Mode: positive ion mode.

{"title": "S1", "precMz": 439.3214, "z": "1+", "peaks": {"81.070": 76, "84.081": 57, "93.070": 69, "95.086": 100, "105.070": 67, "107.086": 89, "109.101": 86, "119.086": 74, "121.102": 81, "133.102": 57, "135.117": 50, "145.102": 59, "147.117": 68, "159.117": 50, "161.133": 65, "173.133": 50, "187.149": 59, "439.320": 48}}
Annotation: Low-mass fragments fit 173.133 C13H17+, 161.133 C12H17+, 159.117 C12H15+, 147.117 C11H15+, 145.102 C11H13+, 135.117 C10H15+, 133.102 C10H13+, 121.102 C9H13+, 119.086 C9H11+, 109.101 C8H13+, 107.086 C8H11+, 105.070 C8H9+, 95.086 C7H11+, 93.070 C7H9+, 84.081 C5H10N+, 81.070 C6H9+. Possible markers: 84.081 (lysine or pipecolate immonium). No formula scored well. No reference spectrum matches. RT = 240 s

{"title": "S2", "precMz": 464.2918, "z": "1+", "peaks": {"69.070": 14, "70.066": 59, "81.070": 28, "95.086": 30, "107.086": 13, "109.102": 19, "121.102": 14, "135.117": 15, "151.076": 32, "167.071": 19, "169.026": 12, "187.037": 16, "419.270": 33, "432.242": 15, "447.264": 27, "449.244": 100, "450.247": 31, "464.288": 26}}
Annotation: Neutral losses: CH3NO to 419.270. Low-mass fragments fit 135.117 C10H15+, 121.102 C9H13+, 109.102 C8H13+, 107.086 C8H11+, 95.086 C7H11+, 81.070 C6H9+, 70.066 C4H8N+, 69.070 C5H9+. Possible markers: 70.066 (proline immonium). No formula scored well. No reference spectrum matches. RT = 336 s

{"title": "S3", "precMz": 275.0914, "z": "1+", "peaks": {"93.070": [4, "C7H9+ (C8H6O5 lost)"], "95.086": [6, "C7H11+ (C8H4O5 lost)"], "105.070": [5, "C8H9+ (C7H6O5 lost)"], "107.049": [4, "C7H7O+ (C8H8O4 lost)"], "119.086": [4, "C9H11+ (C6H4O5 lost)"], "121.065": [68, "C8H9O+ (C7H6O4 lost)"], "121.102": 5, "122.069": 6, "127.039": [6, "C6H7O3+ (C9H8O2 lost)"], "133.102": 5, "147.117": 4, "149.060": [100, "C9H9O2+ (C6H6O3 lost)"], "150.063": 11, "153.055": [6, "C8H9O3+ (C7H6O2 lost)"], "163.039": [8, "C9H7O3+ (C6H8O2 lost)"], "181.050": [9, "C9H9O4+ (C6H6O lost)"], "227.128": 6, "257.081": [4, "C15H13O4+ (H2O lost)"]}}
Annotation: Tentatively 5'-Hydroxy-O-desmethylangolensin, CC(C(=O)c1cc(O)c(O)cc1O)c1ccc(O)cc1 or a related isomer (C15H14O5, [M+H]+). RT = 214 s.
Possible structures for C15H14O5 [M+H]+ (probability): 0.27 6'-Hydroxy-O-desmethylangolensin, CC(C(=O)c1c(O)cc(O)cc1O)c1ccc(O)cc1; 0.17 3'-Hydroxy-O-desmethylangolensin, CC(C(=O)c1ccc(O)c(O)c1O)c1ccc(O)cc1; 0.14 5'-Hydroxy-O-desmethylangolensin, CC(C(=O)c1cc(O)c(O)cc1O)c1ccc(O)cc1; 0.04 2,5-dihydroxy-4-[1-(4-hydroxyphenyl)ethyl]benzoic acid, CC(c1ccc(O)cc1)c1cc(O)c(C(=O)O)cc1O; 0.38 not listed

{"title": "S4", "precMz": 308.2951, "z": "1+", "peaks": {"55.055": [14, "C4H7+"], "57.070": [11, "C4H9+"], "67.055": [13, "C5H7+"], "69.070": [22, "C5H9+"], "72.045": [31, "C3H6NO+"], "72.081": [31, "C4H10N+"], "81.070": [21, "C6H9+"], "83.086": [15, "C6H11+"], "93.070": [13, "C7H9+"], "95.086": [19, "C7H11+"], "97.101": [12, "C7H13+"], "98.060": [26, "C5H8NO+"], "107.086": [12, "C8H11+"], "109.102": [14, "C8H13+ (C12H25NO lost)"], "151.112": [12, "C10H15O+ (C10H23N lost)"], "263.082": 20, "277.217": 14, "308.295": [100, "C20H38NO+ (precursor)"]}}
Annotation: A weak lead: FA 18:2 amide of dimethylamine, C20H37NO, [M+H]+. RT = 346 s

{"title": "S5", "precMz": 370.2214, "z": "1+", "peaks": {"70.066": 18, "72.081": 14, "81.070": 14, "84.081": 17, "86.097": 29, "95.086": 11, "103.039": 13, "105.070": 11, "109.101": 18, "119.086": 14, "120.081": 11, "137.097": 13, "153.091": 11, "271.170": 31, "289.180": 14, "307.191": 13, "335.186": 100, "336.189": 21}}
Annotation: Neutral losses: H2O + NH3 to 335.186. Low-mass fragments fit 137.097 C9H13O+, 120.081 C8H10N+, 119.086 C9H11+, 109.101 C8H13+, 105.070 C8H9+, 103.039 C4H7O3+, 95.086 C7H11+, 86.097 C5H12N+, 84.081 C5H10N+, 81.070 C6H9+, 72.081 C4H10N+, 70.066 C4H8N+. Possible markers: 86.097 (leucine or isoleucine immonium), 84.081 (lysine or pipecolate immonium), 70.066 (proline immonium). Tentative formulas, best first: C19H32NO6+ 0.33. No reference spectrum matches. RT = 165 s

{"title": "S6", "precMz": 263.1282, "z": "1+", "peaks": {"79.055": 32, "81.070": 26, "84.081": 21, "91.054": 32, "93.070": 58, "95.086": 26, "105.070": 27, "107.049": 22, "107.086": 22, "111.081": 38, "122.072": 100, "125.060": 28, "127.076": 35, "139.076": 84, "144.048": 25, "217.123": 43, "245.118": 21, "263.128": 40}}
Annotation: Neutral losses: H2O to 245.118, CH2O2 to 217.123. Low-mass fragments fit 139.076 C8H11O2+, 127.076 C7H11O2+, 125.060 C7H9O2+, 122.072 C6H8N3+, 111.081 C7H11O+, 107.086 C8H11+, 107.049 C7H7O+, 105.070 C8H9+, 95.086 C7H11+, 93.070 C7H9+, 91.054 C7H7+, 84.081 C5H10N+, 81.070 C6H9+, 79.055 C6H7+. Possible markers: 91.054 (benzyl or tropylium), 84.081 (lysine or pipecolate immonium). No formula scored well. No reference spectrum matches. RT = 174 s

{"title": "S7", "precMz": 355.1882, "z": "1+", "peaks": {"81.070": [63, "C6H9+"], "93.070": [38, "C7H9+"], "95.086": [48, "C7H11+"], "105.070": [42, "C8H9+"], "107.086": [39, "C8H11+"], "109.102": [35, "C8H13+"], "119.086": [35, "C9H11+"], "121.102": [34, "C9H13+"], "133.102": [50, "C10H13+"], "135.117": [34, "C10H15+"], "145.102": [53, "C11H13+"], "147.117": [58, "C11H15+"], "159.117": [100, "C12H15+ (C8H13NaO4 lost)"], "161.133": [51, "C12H17+ (C8H11NaO4 lost)"], "173.133": [37, "C13H17+ (C7H11NaO4 lost)"], "337.178": [40, "C20H26NaO3+ (H2O lost)"], "337.254": 39, "355.189": [45, "C20H28NaO4+ (precursor)"]}}
Annotation: C20H28NaO4+; most likely C20H28O4 as [M+Na]+. No structure assigned. RT = 239 s

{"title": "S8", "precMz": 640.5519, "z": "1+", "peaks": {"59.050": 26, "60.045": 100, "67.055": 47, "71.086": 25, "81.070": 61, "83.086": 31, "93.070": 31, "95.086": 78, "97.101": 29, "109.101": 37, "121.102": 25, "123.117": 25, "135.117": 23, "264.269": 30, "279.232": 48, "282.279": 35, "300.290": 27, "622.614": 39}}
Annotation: Tentative formulas, best first: C38H74NO6+ 0.89. If C38H74NO6+: fragments: 300.290 C18H38NO2+, 282.279 C18H36NO+, 279.232 C18H31O2+, 264.269 C18H34N+, 135.117 C10H15+, 123.117 C9H15+, 121.102 C9H13+, 109.101 C8H13+, 97.101 C7H13+, 95.086 C7H11+, 93.070 C7H9+, 83.086 C6H11+, 81.070 C6H9+, 71.086 C5H11+, 67.055 C5H7+, 59.050 C3H7O+. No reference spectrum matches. RT = 366 s

{"title": "S9", "precMz": 823.4205, "z": "1+", "peaks": {"70.066": [49, "C4H8N+"], "72.081": [23, "C4H10N+"], "86.097": [100, "C5H12N+"], "101.071": [14, "C4H9N2O+"], "102.055": [12, "C4H8NO2+"], "120.081": [55, "C8H10N+"], "131.082": [14, "C5H11N2O2+"], "136.076": [11, "C8H10NO+"], "159.077": [21, "C6H11N2O3+"], "173.129": [14, "C8H17N2O2+"], "183.114": [33, "C9H15N2O2+"], "201.088": 20, "201.124": [19, "C9H17N2O3+"], "205.097": [10, "C11H13N2O2+"], "219.134": [16, "C9H19N2O4+"], "254.150": [21, "C12H20N3O3+"], "259.108": [12, "C14H15N2O3+"], "288.119": [12, "C11H18N3O6+"]}}
Annotation: Best ion formula, uncertain: C37H59N8O13+. RT = 165 s

{"title": "S10", "precMz": 272.0375, "z": "1+", "peaks": {"69.070": 10, "81.070": 12, "86.097": 9, "95.086": 18, "105.070": 11, "109.102": 16, "121.102": 9, "129.996": [11, "C4H4NO2S+ (C10H6O lost)"], "135.117": 10, "144.045": [43, "C9H6NO+ (C5H4O2S lost)"], "148.076": 14, "182.061": [14, "C12H8NO+ (C2H2O2S lost)"], "226.032": [26, "C13H8NOS+ (CH2O2 lost)"], "228.048": [81, "C13H10NOS+ (CO2 lost)"], "229.051": 12, "244.043": [98, "C13H10NO2S+ (CO lost)"], "245.047": 19, "272.038": [100, "C14H10NO3S+ (precursor)"]}}
Annotation: C14H10NO3S+; most likely C14H9NO3S as [M+H]+. No structure assigned. RT = 221 s.
Possible structures for C14H9NO3S [M+H]+ (probability): 0.05 O=C(O)c1cc(-c2cccs2)nc2ccc(O)cc12 (in silico); 0.05 5-(6-hydroxyquinolin-2-yl)thiophene-2-carboxylic acid, O=C(O)c1ccc(-c2ccc3cc(O)ccc3n2)s1; 0.90 not listed

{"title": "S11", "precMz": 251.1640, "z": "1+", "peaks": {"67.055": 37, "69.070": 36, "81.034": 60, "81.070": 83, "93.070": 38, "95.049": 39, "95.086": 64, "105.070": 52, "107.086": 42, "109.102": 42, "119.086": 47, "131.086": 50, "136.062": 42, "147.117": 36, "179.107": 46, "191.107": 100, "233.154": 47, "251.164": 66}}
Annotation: Neutral losses: H2O to 233.154. Low-mass fragments fit 147.117 C11H15+, 131.086 C10H11+, 119.086 C9H11+, 109.102 C8H13+, 107.086 C8H11+, 105.070 C8H9+, 95.086 C7H11+, 95.049 C6H7O+, 93.070 C7H9+, 81.070 C6H9+, 81.034 C5H5O+, 69.070 C5H9+, 67.055 C5H7+. No formula scored well. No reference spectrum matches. RT = 181 s

{"title": "S12", "precMz": 976.5352, "z": "1+", "peaks": {"70.066": [62, "C4H8N+"], "84.081": [17, "C5H10N+"], "86.097": [96, "C5H12N+"], "102.055": [13, "C4H8NO2+"], "120.081": [96, "C8H10N+"], "129.103": [24, "C6H13N2O+"], "130.087": [20, "C6H12NO2+"], "147.113": [30, "C6H15N2O2+"], "197.129": [21, "C10H17N2O2+"], "199.109": [38, "C9H15N2O3+"], "215.139": [28, "C10H19N2O3+"], "227.103": [25, "C10H15N2O4+"], "233.165": [100, "C14H21N2O+"], "258.145": [19, "C11H20N3O4+"], "261.160": [44, "C15H21N2O2+"], "277.119": [19, "C14H17N2O4+"], "373.209": 38, "390.203": [18, "C20H28N3O5+"]}}
Annotation: Best ion formula, uncertain: C46H74N9O14+. Likely class: Polypeptides. RT = 146 s

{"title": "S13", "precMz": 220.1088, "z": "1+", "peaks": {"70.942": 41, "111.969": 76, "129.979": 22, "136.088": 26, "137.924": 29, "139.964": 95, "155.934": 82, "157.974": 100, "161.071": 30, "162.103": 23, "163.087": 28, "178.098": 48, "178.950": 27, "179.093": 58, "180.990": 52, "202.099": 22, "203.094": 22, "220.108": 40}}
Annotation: Neutral losses: H2O to 202.099, C2H2O to 178.098. Low-mass fragments fit 162.103 C9H12N3+, 136.088 C7H10N3+. No formula scored well. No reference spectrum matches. RT = 422 s

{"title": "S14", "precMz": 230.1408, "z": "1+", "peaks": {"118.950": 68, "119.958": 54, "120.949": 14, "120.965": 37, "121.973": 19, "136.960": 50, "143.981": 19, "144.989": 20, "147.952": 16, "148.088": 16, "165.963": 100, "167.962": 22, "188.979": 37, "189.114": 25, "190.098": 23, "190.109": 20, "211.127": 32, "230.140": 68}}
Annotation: Low-mass fragments fit 148.088 C8H10N3+. No formula scored well. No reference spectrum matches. RT = 456 s

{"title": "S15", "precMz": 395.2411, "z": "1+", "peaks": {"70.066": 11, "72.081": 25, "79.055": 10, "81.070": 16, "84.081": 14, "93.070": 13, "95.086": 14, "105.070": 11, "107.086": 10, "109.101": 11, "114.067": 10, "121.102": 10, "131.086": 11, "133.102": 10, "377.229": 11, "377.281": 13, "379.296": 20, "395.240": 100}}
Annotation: Low-mass fragments fit 133.102 C10H13+, 131.086 C10H11+, 121.102 C9H13+, 114.067 C4H8N3O+, 109.101 C8H13+, 107.086 C8H11+, 105.070 C8H9+, 95.086 C7H11+, 93.070 C7H9+, 84.081 C5H10N+, 81.070 C6H9+, 79.055 C6H7+, 72.081 C4H10N+, 70.066 C4H8N+. Possible markers: 84.081 (lysine or pipecolate immonium), 70.066 (proline immonium). No formula scored well. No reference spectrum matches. RT = 180 s

{"title": "S16", "precMz": 830.4379, "z": "1+", "peaks": {"60.045": [33, "C2H6NO+"], "70.066": [29, "C4H8N+"], "72.081": [20, "C4H10N+"], "84.045": [45, "C4H6NO+"], "86.097": [73, "C5H12N+"], "101.071": [100, "C4H9N2O+"], "105.066": [42, "C3H9N2O2+"], "129.066": [14, "C5H9N2O2+"], "181.061": [24, "C8H9N2O3+"], "197.129": [24, "C10H17N2O2+"], "199.072": 14, "207.066": [24, "C11H11O4+"], "214.155": [13, "C10H20N3O2+"], "216.098": [66, "C8H14N3O4+"], "225.124": [16, "C11H17N2O3+"], "242.150": [17, "C11H20N3O3+"], "344.157": 37, "356.194": 17}}
Annotation: C34H60N11O13+; most likely C34H59N11O13 as [M+H]+. No structure assigned. RT = 125 s

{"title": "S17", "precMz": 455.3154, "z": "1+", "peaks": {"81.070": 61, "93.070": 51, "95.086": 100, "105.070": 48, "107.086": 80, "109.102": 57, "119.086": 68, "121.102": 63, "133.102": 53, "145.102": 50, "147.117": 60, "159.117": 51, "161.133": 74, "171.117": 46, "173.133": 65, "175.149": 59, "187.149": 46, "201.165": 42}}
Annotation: Low-mass fragments fit 173.133 C13H17+, 171.117 C13H15+, 161.133 C12H17+, 159.117 C12H15+, 147.117 C11H15+, 145.102 C11H13+, 133.102 C10H13+, 121.102 C9H13+, 119.086 C9H11+, 109.102 C8H13+, 107.086 C8H11+, 105.070 C8H9+, 95.086 C7H11+, 93.070 C7H9+, 81.070 C6H9+. No formula scored well. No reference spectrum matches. RT = 246 s

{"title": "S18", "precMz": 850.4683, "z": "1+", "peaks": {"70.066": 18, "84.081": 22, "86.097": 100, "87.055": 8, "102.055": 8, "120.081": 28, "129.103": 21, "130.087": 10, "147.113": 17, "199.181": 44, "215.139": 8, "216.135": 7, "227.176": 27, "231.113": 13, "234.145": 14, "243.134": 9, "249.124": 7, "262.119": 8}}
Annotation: Low-mass fragments fit 147.113 C6H15N2O2+, 130.087 C6H12NO2+, 129.103 C6H13N2O+, 120.081 C8H10N+, 102.055 C4H8NO2+, 87.055 C3H7N2O+, 86.097 C5H12N+, 84.081 C5H10N+, 70.066 C4H8N+. Possible markers: 120.081 (phenylalanine immonium), 84.081 (lysine or pipecolate immonium), 70.066 (proline immonium). No formula scored well. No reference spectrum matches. RT = 131 s

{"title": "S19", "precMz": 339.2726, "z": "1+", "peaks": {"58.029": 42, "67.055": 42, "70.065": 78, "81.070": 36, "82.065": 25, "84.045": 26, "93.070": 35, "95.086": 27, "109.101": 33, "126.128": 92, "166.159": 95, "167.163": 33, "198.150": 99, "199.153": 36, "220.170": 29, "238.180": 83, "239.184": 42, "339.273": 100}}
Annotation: Best ion formula, uncertain: C20H36NO3+. The selected precursor is its M+1 isotope peak. RT = 340 s

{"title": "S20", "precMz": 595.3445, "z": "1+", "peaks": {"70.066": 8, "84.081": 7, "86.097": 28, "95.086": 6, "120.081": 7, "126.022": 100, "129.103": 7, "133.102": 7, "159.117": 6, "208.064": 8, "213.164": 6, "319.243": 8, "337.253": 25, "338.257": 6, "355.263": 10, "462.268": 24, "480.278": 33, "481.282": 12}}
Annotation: Low-mass fragments fit 159.117 C12H15+, 133.102 C10H13+, 129.103 C6H13N2O+, 120.081 C8H10N+, 95.086 C7H11+, 86.097 C5H12N+, 84.081 C5H10N+, 70.066 C4H8N+. Possible markers: 86.097 (leucine or isoleucine immonium). No formula scored well. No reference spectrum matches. RT = 207 s

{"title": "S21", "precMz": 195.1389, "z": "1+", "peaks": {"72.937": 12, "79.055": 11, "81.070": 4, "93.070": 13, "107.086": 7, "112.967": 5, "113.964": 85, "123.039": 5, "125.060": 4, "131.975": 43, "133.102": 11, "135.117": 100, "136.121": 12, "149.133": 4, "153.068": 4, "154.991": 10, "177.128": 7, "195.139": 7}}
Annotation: Composition C12H19O2+; not identified further. A better scan would help confirm this. Some main peaks are unassigned, so the spectrum may be mixed. RT = 132 s

{"title": "S22", "precMz": 568.3393, "z": "1+", "peaks": {"60.081": [5, "C3H10N+"], "67.055": 3, "81.070": [5, "C6H9+"], "84.081": [6, "C5H10N+"], "86.097": [26, "C5H12N+"], "89.060": 6, "93.070": 3, "95.086": [6, "C7H11+"], "104.107": [71, "C5H14NO+"], "105.111": 3, "107.086": [4, "C8H11+"], "109.101": 3, "123.045": 3, "125.000": [8, "C2H6O4P+"], "184.074": [100, "C5H15NO4P+"], "185.078": 4, "202.124": 4, "568.338": [4, "C30H51NO7P+ (precursor)"]}}
Annotation: A weak lead: LPC 22:6, C30H50NO7P, [M+H]+. RT = 304 s

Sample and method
Species: Mus musculus
Instrument: Q-Exactive
Preparation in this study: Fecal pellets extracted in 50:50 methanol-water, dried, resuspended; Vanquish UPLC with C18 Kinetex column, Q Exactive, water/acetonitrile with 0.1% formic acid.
Material: feces
Project: assorted dataset
MassIVE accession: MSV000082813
